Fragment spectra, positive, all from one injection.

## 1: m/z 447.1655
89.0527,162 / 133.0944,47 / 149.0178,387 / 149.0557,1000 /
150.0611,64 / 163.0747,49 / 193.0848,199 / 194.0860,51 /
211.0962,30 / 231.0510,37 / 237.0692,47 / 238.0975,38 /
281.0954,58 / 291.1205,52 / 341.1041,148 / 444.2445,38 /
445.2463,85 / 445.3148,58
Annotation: Likely formula C23H26O9 ([M+H]+, ion C23H27O9+). Some main peaks are unassigned, so the spectrum may be mixed. RT = 219 s

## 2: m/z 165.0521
105.0321,38 / 121.0243,186 "C5H6NaO2+ (loss of C2H4O)" / 123.0779,52 / 165.0520,1000 "C7H10NaO3+ precursor"
Annotation: Likely formula C7H10O3 ([M+Na]+, ion C7H10NaO3+). This scan alone may not settle the call. RT = 220 s.
Candidates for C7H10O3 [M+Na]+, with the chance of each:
- 5-Ethyl-3-hydroxy-4-methyl-2(5H)-furanone, (+)-, CCC1OC(=O)C(O)=C1C: 21%
- none of these: 79%

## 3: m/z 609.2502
123.0607,37 / 135.0730,30 / 193.1167,30 / 221.1170,33 "C13H17O3+" /
227.1400,84 / 249.1358,44 / 279.1229,63 "C15H19O5+" / 285.1623,40 /
295.1330,30 "C19H19O3+" / 337.1068,192 "C11H22NaO10+" / 338.1002,55 / 339.1757,33 /
349.7213,28 / 350.1589,31 / 354.1041,46 / 364.0829,32 /
373.2000,36 / 397.2243,36 "C21H33O7+" / 411.2077,34 / 429.1924,37 "C17H33O12+" /
430.1965,29 / 437.2320,42 / 449.2016,33 / 449.2479,36 /
471.2687,31 / 472.7274,29 / 489.2080,63 / 490.2089,49 /
549.2264,165 "C26H38NaO11+ (loss of C2H4O2)" / 550.2285,97 / 588.3104,31 / 606.3348,134 /
607.2377,53 / 607.3087,139 / 607.3608,162 / 609.2515,1000 "C28H42NaO13+ precursor"
Annotation: Ion formula probably C28H42NaO13+. RT = 222 s

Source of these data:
Organism: Homo sapiens
MS platform: maXis
Study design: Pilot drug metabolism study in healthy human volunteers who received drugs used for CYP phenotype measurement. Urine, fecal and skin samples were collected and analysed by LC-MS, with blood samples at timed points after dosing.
Sample: material: skin; clinical group: healthy
Title: DrugMetabolism
